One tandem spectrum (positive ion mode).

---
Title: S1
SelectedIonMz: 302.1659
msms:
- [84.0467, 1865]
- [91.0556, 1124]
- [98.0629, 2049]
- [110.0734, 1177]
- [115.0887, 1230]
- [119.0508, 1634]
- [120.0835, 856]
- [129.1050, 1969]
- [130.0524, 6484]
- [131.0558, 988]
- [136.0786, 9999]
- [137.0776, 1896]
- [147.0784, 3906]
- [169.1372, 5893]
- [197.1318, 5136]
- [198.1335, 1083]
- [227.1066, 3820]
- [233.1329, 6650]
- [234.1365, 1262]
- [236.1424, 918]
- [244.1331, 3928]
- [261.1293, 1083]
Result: Unknown. RT = 166 s

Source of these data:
Source given for the study: environmental samples
Mass spectrometer: maXis
Preparation in this study: C18 reversed-phase UHPLC on a Bruker maXis Impact, positive polarity LC-MS/MS.
This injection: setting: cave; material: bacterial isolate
Study: Cave Bacteria Metabolic Profiling
Accession: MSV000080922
